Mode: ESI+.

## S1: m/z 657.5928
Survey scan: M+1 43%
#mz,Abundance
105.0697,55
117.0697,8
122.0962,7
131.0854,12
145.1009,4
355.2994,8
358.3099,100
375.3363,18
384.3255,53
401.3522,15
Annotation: Ion formula probably C42H77N2O3+. Retention time: 20.1 min.
Assigned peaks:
105.0697 C8H9+
117.0697 C9H9+
122.0962 C8H12N+
131.0854 C10H11+
145.1009 C11H13+
355.2994 C25H39O+
358.3099 C24H40NO+
375.3363 C24H43N2O+
384.3255 C26H42NO+
401.3522 C26H45N2O+

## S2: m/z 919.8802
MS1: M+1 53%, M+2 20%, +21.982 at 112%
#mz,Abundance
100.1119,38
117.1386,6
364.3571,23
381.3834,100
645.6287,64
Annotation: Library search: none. Formula: undetermined. By mass alone: 117.1386 C6H17N2+, 100.1119 C6H14N+. Retention time: 20.1 min.

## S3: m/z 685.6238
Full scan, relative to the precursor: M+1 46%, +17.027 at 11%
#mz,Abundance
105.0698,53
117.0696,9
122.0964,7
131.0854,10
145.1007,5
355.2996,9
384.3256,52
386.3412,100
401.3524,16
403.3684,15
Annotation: Ion formula probably C44H81N2O3+. Retention time: 20.1 min.
Candidates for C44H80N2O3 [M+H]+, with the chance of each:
CCCCCCCCCCCCCCCCCC(=O)NCc1cccc(CNC(=O)CCCCCCCCCCC(O)CCCCCC)c1 (15%)
CCCCCCCCCCCCCCCCCC(=O)NCc1ccc(CNC(=O)CCCCCCCCCCC(O)CCCCCC)cc1 (in silico) (4%)
not listed (81%)
Assigned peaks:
105.0698 C8H9+
117.0696 C9H9+
122.0964 C8H12N+
131.0854 C10H11+
145.1007 C11H13+
355.2996 C25H39O+
384.3256 C26H42NO+
386.3412 C26H44NO+
401.3524 C26H45N2O+
403.3684 C26H47N2O+

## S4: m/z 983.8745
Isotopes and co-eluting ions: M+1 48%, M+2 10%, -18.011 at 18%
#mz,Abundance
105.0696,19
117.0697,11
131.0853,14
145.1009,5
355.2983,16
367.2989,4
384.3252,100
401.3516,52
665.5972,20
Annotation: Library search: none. Formula: undetermined. By mass alone: 131.0853 C10H11+, 117.0697 C9H9+, 105.0696 C8H9+. Retention time: 20.1 min.

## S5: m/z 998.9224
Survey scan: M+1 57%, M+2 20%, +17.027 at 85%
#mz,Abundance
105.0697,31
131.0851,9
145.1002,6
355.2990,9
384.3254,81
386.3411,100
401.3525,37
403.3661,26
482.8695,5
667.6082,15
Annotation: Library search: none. Formula: undetermined. By mass alone: 145.1002 C11H13+, 131.0851 C10H11+, 105.0697 C8H9+. Retention time: 20.2 min.

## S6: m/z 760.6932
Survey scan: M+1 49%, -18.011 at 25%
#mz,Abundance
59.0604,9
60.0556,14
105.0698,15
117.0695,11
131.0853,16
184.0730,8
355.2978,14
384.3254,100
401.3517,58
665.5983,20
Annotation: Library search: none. Formula: undetermined. By mass alone: 131.0853 C10H11+, 117.0695 C9H9+, 105.0698 C8H9+, 59.0604 C2H7N2+. Retention time: 20.1 min.

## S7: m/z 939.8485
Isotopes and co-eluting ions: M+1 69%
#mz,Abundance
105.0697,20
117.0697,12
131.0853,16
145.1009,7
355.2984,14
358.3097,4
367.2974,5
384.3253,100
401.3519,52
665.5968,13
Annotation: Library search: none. Formula: undetermined. By mass alone: 145.1009 C11H13+, 131.0853 C10H11+, 117.0697 C9H9+, 105.0697 C8H9+. Retention time: 20.2 min.

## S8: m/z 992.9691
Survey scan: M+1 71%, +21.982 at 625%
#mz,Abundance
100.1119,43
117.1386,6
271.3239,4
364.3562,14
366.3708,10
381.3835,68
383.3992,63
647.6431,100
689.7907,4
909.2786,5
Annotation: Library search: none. Formula: undetermined. By mass alone: 117.1386 C6H17N2+, 100.1119 C6H14N+. Retention time: 20.2 min.

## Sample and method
Source: Homo sapiens
MS platform: Thermo Q Exactive Orbitrap
This injection: time: 24 hours; method: reversed phase C30, positive mode; material: lung cancer cells; strain: A549; genotype: wild type; treatment: 13C3 serine tracer
Study: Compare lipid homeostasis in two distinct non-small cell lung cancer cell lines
